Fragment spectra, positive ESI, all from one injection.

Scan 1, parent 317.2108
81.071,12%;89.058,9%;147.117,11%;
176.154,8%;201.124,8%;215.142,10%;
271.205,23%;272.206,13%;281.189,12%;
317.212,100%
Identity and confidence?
C20H29O3+; most likely C20H28O3 as [M+H]+. No structure assigned. Retention time: 8.2 min.

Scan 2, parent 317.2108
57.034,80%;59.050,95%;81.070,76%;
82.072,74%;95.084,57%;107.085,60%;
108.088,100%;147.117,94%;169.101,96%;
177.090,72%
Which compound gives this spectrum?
Ion formula C20H29O3+; adduct and structure open. Estimated probability 0.95. Retention time: 8.2 min.
Assigned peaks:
  57.034: C3H5O+
  81.070: C6H9+
  107.085: C8H11+
  147.117: C11H15+
  169.101: C13H13+
  177.090: C11H13O2+

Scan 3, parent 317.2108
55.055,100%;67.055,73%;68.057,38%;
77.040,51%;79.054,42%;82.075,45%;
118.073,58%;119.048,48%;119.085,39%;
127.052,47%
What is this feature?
C20H29O3+; most likely C20H28O3 as [M+H]+. No structure assigned. Estimated probability 0.75. Retention time: 8.2 min.
Assigned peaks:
  55.055: C4H7+
  67.055: C5H7+
  79.054: C6H7+
  119.048: C8H7O+
  119.085: C9H11+
Ranked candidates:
  PGI2, CCCCCC(O)C=CC1C(O)CC2OC(=CCCCC(=O)O)CC21 as [M+H-2H2O]+, p=0.09
  15-deoxy-PGJ2, CCCCCC=CC=C1C(=O)C=CC1CC=CCCCC(=O)O as [M+H]+, p=0.05
  Prostaglandin H2, CCCCCC(O)C=CC1C2CC(OO2)C1CC=CCCCC(=O)O as [M+H-2H2O]+, p=0.04
  not listed, p=0.82

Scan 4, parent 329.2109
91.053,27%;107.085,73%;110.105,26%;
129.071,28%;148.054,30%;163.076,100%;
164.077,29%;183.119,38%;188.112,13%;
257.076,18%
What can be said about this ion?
Tentative composition C21H29O3+. Retention time: 8.3 min.

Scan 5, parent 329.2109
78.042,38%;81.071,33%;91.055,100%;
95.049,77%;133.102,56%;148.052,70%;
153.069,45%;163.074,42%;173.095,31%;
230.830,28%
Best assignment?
Tentatively Pyrethrin I, C=CC=CCC1=C(C)C(OC(=O)C2C(C=C(C)C)C2(C)C)CC1=O (C21H28O3, [M+H]+). Estimated probability 0.57. Retention time: 8.3 min.
Assigned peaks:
  91.055: C7H7+
  95.049: C6H7O+
  148.052: C9H8O2+•
  153.069: C12H9+
  163.074: C10H11O2+
  173.095: C12H13O+
Ranked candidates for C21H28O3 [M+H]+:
  Pyrethrin I, C=CC=CCC1=C(C)C(OC(=O)C2C(C=C(C)C)C2(C)C)CC1=O, p=0.57
  CC(C)=CC1C(C(=O)OC2CC(=O)C(C3C=CCC3)=C2C)C1(C)C, p=0.09
  CC=CC=CC1=C(C)C(OC(=O)C2C(C=C(C)C)C2(C)C)CC1=O, p=0.08
  not listed, p=0.26

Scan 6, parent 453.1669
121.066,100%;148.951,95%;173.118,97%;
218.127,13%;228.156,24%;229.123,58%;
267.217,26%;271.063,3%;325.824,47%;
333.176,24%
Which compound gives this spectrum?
Tentative composition C24H30KO6+. Another ion of the same compound would help confirm this. Some main peaks are unassigned, so the spectrum may be mixed. Retention time: 8.3 min.

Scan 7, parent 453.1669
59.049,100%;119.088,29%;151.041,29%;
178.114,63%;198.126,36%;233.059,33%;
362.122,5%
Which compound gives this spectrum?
Tentative composition C24H30KO6+. Another ion of the same compound would help confirm this. Estimated probability 0.88. Retention time: 8.3 min.
Assigned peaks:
  59.049: C3H7O+
  233.059: C16H9O2+

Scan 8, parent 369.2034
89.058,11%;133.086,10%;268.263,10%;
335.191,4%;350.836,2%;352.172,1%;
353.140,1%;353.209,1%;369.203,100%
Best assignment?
Tentative composition C21H30NaO4+. This scan alone may not settle the call. Retention time: 8.3 min.

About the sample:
Organism or sample type: Tolypocladium inflatum
MS platform: 6545 Q-TOF LC/MS
Study design: Prefractions and HPLC fractions from four Tolypocladium fungal species were analysed by LC-MS and molecular networking to find peptaibols and related peptides such as tolypocladamide. The runs include methanol blanks and successive fractionation steps of T. inflatum.
Preparation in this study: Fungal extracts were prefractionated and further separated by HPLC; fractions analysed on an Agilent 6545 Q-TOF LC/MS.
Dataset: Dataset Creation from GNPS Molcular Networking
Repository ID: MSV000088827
